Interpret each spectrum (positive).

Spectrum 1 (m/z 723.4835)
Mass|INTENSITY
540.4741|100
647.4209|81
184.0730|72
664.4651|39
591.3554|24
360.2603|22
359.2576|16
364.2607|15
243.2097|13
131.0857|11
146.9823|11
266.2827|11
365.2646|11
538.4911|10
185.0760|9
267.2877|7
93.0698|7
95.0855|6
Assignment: Fragments with one fitting formula: 131.0857 C10H11+, 95.0855 C7H11+, 93.0698 C7H9+. No formula scored well. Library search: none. tR 45.1 min.

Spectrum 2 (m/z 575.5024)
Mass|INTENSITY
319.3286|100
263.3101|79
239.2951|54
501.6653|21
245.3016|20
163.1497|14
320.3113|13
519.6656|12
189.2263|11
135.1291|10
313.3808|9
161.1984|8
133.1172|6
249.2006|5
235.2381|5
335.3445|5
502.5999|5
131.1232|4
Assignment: Composition C37H67O4+; not identified further. A better scan would help confirm this. tR 45.1 min.

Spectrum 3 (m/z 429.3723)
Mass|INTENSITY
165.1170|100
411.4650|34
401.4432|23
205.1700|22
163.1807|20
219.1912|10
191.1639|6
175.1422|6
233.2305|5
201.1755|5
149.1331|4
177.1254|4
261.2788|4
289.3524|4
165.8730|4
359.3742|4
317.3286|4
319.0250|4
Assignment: Ion formula probably C29H49O2+. A better scan would help confirm this. Much of the strong signal is not assigned to this ion. tR 45.3 min.

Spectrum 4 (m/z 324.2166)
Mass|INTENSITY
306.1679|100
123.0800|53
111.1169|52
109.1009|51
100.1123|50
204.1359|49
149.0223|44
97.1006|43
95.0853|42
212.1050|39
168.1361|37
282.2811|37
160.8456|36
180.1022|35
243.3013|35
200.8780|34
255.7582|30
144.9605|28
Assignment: Ion formula probably C18H30NO4+. Estimated probability 0.62. tR 45.8 min.
Assigned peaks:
212.1050 = C11H16O4+•
180.1022 = C10H14NO2+
149.0223 = C8H5O3+
123.0800 = C8H11O+
111.1169 = C8H15+
109.1009 = C8H13+
100.1123 = C6H14N+
97.1006 = C7H13+
95.0853 = C7H11+

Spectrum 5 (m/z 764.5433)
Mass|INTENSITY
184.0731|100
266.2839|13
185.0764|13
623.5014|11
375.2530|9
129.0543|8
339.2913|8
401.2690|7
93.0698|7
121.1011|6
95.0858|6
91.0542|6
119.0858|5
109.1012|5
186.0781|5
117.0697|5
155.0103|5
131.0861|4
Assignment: Ion formula probably C40H79NO10P+. Class: Glycerophospholipids. Estimated probability 0.50. tR 46.0 min.
Assigned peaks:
623.5014 = C34H72O7P+
375.2530 = C23H35O4+
266.2839 = C18H36N+
184.0731 = C5H15NO4P+
155.0103 = C3H8O5P+
131.0861 = C10H11+
129.0543 = C6H9O3+
121.1011 = C9H13+
119.0858 = C9H11+
117.0697 = C9H9+
109.1012 = C8H13+
95.0858 = C7H11+
93.0698 = C7H9+
91.0542 = C7H7+

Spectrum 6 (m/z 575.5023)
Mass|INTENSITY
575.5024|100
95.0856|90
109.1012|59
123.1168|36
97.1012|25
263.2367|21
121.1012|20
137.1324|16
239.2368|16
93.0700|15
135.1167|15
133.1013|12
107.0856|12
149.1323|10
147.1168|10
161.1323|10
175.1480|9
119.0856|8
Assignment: Ion formula probably C37H67O4+. Estimated probability 0.56. tR 46.2 min.
Assigned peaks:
575.5024 = precursor
263.2367 = C18H31O+
239.2368 = C16H31O+
175.1480 = C13H19+
161.1323 = C12H17+
149.1323 = C11H17+
147.1168 = C11H15+
137.1324 = C10H17+
135.1167 = C10H15+
133.1013 = C10H13+
123.1168 = C9H15+
121.1012 = C9H13+
119.0856 = C9H11+
109.1012 = C8H13+
107.0856 = C8H11+
97.1012 = C7H13+
95.0856 = C7H11+
93.0700 = C7H9+

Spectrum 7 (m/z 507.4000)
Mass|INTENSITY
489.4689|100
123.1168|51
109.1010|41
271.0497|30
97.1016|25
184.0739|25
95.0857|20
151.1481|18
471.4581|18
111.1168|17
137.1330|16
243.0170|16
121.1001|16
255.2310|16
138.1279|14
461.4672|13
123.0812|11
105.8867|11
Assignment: Fragments with one fitting formula: 151.1481 C11H19+, 138.1279 C9H16N+, 137.1330 C10H17+, 123.1168 C9H15+, 123.0812 C8H11O+, 111.1168 C8H15+, 109.1010 C8H13+, 97.1016 C7H13+, 95.0857 C7H11+. No formula scored well. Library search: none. tR 46.6 min.

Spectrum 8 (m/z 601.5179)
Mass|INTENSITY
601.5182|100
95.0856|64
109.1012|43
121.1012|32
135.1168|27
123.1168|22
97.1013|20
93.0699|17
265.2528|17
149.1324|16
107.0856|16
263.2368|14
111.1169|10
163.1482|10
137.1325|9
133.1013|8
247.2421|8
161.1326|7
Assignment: Likely formula C39H70O5 ([M+H-H2O]+, ion C39H69O4+). Estimated probability 0.84. tR 46.6 min.
Assigned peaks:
601.5182 = precursor
265.2528 = C18H33O+
263.2368 = C18H31O+
247.2421 = C18H31+
163.1482 = C12H19+
161.1326 = C12H17+
149.1324 = C11H17+
137.1325 = C10H17+
135.1168 = C10H15+
133.1013 = C10H13+
123.1168 = C9H15+
121.1012 = C9H13+
111.1169 = C8H15+
109.1012 = C8H13+
107.0856 = C8H11+
97.1013 = C7H13+
95.0856 = C7H11+
93.0699 = C7H9+

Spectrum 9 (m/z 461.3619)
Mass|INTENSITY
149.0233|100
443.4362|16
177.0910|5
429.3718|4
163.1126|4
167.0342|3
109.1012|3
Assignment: [M+H]+ of C29H48O4; a weak lead is 1-O-decyl 2-O-(9-methyldecyl) benzene-1,2-dicarboxylate, CCCCCCCCCCOC(=O)c1ccccc1C(=O)OCCCCCCCCC(C)C or something close to it. Class: Benzene and substituted derivatives. Estimated probability 0.51. tR 46.9 min.
Assigned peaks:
177.0910 = C11H13O2+
149.0233 = C8H5O3+
Chance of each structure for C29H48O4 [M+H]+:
1-O-decyl 2-O-undecyl benzene-1,2-dicarboxylate, CCCCCCCCCCCOC(=O)c1ccccc1C(=O)OCCCCCCCCCC 0.25
CCCCCCCCCCCCCCOC(=O)c1ccccc1C(=O)OC(C(C)C)C(C)C 0.04
2-O-heptan-2-yl 1-O-tetradecyl benzene-1,2-dicarboxylate, CCCCCCCCCCCCCCOC(=O)c1ccccc1C(=O)OC(C)CCCCC 0.03
1-O-decyl 2-O-(9-methyldecyl) benzene-1,2-dicarboxylate, CCCCCCCCCCOC(=O)c1ccccc1C(=O)OCCCCCCCCC(C)C 0.03
other 0.65

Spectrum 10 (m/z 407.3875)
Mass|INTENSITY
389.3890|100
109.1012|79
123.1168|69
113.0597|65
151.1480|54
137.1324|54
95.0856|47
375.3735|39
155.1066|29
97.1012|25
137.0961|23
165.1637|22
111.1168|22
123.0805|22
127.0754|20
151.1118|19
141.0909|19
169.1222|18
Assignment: Likely formula C27H50O2 ([M+H]+, ion C27H51O2+). Estimated probability 0.90. tR 47.0 min.
Assigned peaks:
169.1222 = C10H17O2+
165.1637 = C12H21+
155.1066 = C9H15O2+
151.1480 = C11H19+
151.1118 = C10H15O+
141.0909 = C8H13O2+
137.1324 = C10H17+
137.0961 = C9H13O+
127.0754 = C7H11O2+
123.1168 = C9H15+
123.0805 = C8H11O+
113.0597 = C6H9O2+
111.1168 = C8H15+
109.1012 = C8H13+
97.1012 = C7H13+
95.0856 = C7H11+
Chance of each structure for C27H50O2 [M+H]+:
CCCCCCCCCCCCCCCCCCCCCCC1=CC(C)OC1=O (in silico) 0.07
other 0.93

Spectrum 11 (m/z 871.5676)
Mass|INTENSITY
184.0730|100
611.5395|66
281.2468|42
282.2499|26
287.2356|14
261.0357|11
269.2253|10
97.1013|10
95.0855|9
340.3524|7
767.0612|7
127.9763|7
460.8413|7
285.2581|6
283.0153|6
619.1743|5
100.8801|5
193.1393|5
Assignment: Fragments with one fitting formula: 97.1013 C7H13+, 95.0855 C7H11+. No formula scored well. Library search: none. tR 47.4 min.

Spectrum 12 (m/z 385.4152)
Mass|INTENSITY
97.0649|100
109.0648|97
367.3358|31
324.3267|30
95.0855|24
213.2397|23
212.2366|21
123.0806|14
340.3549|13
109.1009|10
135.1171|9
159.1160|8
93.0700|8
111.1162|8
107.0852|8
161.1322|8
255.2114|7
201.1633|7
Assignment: Fragments with one fitting formula: 161.1322 C12H17+, 135.1171 C10H15+, 111.1162 C8H15+, 109.1009 C8H13+, 107.0852 C8H11+, 95.0855 C7H11+, 93.0700 C7H9+. No formula scored well. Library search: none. tR 47.7 min.

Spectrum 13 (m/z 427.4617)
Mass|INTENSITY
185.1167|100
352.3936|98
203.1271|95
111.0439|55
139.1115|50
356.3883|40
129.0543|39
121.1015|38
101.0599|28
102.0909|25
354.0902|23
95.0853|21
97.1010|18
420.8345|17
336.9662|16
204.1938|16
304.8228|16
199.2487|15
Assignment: Fragments with one fitting formula: 121.1015 C9H13+, 97.1010 C7H13+, 95.0853 C7H11+. No formula scored well. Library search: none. tR 47.8 min.

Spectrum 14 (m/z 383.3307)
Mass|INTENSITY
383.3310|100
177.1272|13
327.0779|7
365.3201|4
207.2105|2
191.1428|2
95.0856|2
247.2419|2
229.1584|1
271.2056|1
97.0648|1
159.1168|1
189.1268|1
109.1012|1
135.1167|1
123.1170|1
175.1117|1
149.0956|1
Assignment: Tentatively CC(C)CCCC(C)C1CCC2C3=CC=C4CC(=O)CCC4(C)C3CCC21C (C27H42O, [M+H]+). Class: Steroids and steroid derivatives. Estimated probability 0.66. tR 47.9 min.
Assigned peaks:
383.3310 = precursor
365.3201 = C27H41+ (loss of H2O)
271.2056 = C19H27O+
247.2419 = C18H31+
229.1584 = C16H21O+
207.2105 = C15H27+
191.1428 = C13H19O+
189.1268 = C13H17O+
177.1272 = C12H17O+
175.1117 = C12H15O+
159.1168 = C12H15+
149.0956 = C10H13O+
135.1167 = C10H15+
123.1170 = C9H15+
109.1012 = C8H13+
97.0648 = C6H9O+
95.0856 = C7H11+
Chance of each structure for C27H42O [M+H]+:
CC(C)CCCC(C)C1CCC2C3=CC=C4CC(=O)CCC4(C)C3CCC21C 0.66
other 0.34

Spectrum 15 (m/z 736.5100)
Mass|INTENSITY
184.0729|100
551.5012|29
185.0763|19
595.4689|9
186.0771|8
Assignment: A weak lead: PC 30:1;O2, C38H74NO10P, [M+H]+. Estimated probability 0.83. tR 47.9 min.
Assigned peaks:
595.4689 = C32H68O7P+
551.5012 = C35H67O4+
184.0729 = C5H15NO4P+

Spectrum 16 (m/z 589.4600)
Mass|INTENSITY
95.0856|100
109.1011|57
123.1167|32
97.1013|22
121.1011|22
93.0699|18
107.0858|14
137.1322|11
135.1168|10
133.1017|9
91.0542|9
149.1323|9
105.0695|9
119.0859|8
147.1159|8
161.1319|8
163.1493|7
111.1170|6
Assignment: Fragments with one fitting formula: 161.1319 C12H17+, 149.1323 C11H17+, 137.1322 C10H17+, 135.1168 C10H15+, 133.1017 C10H13+, 123.1167 C9H15+, 121.1011 C9H13+, 119.0859 C9H11+, 111.1170 C8H15+, 109.1011 C8H13+, 107.0858 C8H11+, 105.0695 C8H9+, 97.1013 C7H13+, 95.0856 C7H11+, 93.0699 C7H9+, 91.0542 C7H7+. Formula candidates: C40H61O3+, score 0.34. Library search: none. tR 48.0 min.

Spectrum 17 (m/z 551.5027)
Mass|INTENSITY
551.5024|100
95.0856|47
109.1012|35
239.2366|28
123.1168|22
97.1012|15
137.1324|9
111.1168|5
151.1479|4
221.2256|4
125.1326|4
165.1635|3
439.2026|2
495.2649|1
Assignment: Composition C35H67O4+; not identified further. Class: Glycerolipids. Estimated probability 1.00. tR 48.1 min.
Assigned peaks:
551.5024 = precursor
239.2366 = C16H31O+
221.2256 = C16H29+
165.1635 = C12H21+
151.1479 = C11H19+
137.1324 = C10H17+
125.1326 = C9H17+
123.1168 = C9H15+
111.1168 = C8H15+
109.1012 = C8H13+
97.1012 = C7H13+
95.0856 = C7H11+

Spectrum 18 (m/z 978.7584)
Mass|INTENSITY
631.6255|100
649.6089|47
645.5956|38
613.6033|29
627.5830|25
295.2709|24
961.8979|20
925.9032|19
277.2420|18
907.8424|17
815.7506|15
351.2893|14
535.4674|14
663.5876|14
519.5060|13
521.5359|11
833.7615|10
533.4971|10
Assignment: Ion formula probably C57H104NO11+. Class: Glycerolipids. A better scan would help confirm this. Estimated probability 0.75. tR 48.2 min.
Assigned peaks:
833.7615 = C53H101O6+
815.7506 = C53H99O5+
663.5876 = C42H79O5+
649.6089 = C42H81O4+
351.2893 = C22H39O3+
277.2420 = C18H31NO+•

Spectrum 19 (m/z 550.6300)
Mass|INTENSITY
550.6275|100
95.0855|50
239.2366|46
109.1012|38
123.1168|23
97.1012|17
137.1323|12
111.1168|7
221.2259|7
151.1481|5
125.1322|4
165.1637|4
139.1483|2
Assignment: Fragments with one fitting formula: 165.1637 C12H21+, 151.1481 C11H19+, 137.1323 C10H17+, 125.1322 C9H17+, 123.1168 C9H15+, 111.1168 C8H15+, 109.1012 C8H13+, 97.1012 C7H13+, 95.0855 C7H11+. No formula scored well. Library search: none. tR 48.2 min.

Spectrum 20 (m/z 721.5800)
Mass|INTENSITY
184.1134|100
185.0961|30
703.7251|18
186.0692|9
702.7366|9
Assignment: Likely formula C39H81N2O7P ([M+H]+, ion C39H82N2O7P+). A better scan would help confirm this. Estimated probability 0.79. tR 48.3 min.
Assigned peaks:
185.0961 = C13H13O+
184.1134 = C13H14N+

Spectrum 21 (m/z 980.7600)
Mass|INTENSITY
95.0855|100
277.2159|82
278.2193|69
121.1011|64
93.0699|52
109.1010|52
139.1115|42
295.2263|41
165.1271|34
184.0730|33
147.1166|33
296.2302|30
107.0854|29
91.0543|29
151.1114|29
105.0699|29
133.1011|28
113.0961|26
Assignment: Fragments with one fitting formula: 147.1166 C11H15+, 133.1011 C10H13+, 121.1011 C9H13+, 109.1010 C8H13+, 107.0854 C8H11+, 105.0699 C8H9+, 95.0855 C7H11+, 93.0699 C7H9+, 91.0543 C7H7+. Often a marker: 91.0543 (benzyl or tropylium); isomers are possible. No formula scored well. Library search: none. tR 48.6 min.

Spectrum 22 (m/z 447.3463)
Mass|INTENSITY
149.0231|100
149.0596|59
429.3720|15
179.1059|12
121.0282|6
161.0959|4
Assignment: Ion formula probably C28H47O4+. Estimated probability 0.84. tR 48.9 min.
Assigned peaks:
179.1059 = C11H15O2+
161.0959 = C11H13O+
149.0596 = C9H9O2+
149.0231 = C8H5O3+
121.0282 = C7H5O2+

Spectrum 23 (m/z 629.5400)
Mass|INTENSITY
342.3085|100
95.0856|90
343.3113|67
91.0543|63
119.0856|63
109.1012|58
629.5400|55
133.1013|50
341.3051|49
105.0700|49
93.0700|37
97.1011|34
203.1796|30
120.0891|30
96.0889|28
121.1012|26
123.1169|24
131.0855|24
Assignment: Fragments with one fitting formula: 133.1013 C10H13+, 131.0855 C10H11+, 123.1169 C9H15+, 121.1012 C9H13+, 119.0856 C9H11+, 109.1012 C8H13+, 105.0700 C8H9+, 97.1011 C7H13+, 95.0856 C7H11+, 93.0700 C7H9+, 91.0543 C7H7+. Often a marker: 91.0543 (benzyl or tropylium); isomers are possible. No formula scored well. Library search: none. tR 49.0 min.

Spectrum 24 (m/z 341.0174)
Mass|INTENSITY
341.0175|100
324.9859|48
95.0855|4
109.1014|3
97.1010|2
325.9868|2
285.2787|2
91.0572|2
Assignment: Fragments with one fitting formula: 109.1014 C8H13+, 95.0855 C7H11+. No formula scored well. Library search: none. tR 49.4 min.

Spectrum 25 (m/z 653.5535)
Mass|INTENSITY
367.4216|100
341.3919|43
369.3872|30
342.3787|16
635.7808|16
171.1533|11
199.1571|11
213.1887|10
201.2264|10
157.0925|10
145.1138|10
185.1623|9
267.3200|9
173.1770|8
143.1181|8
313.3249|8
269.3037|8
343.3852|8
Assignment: Composition C43H73O4+; not identified further. A better scan would help confirm this. tR 49.5 min.

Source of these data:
Sample origin: Mus musculus; MERS coronavirus
Instrument: LTQ Orbitrap Velos
Run details: material: lung; method: lipidomics LC-MS/MS positive mode, LTQ Orbitrap Velos, HSS T3; strain: C57BL/6J-hDPP4; treatment: icMERS-CoV MA1 infection, 5x10^6 pfu; dose: 5x10^6 pfu; time: day 4
Study: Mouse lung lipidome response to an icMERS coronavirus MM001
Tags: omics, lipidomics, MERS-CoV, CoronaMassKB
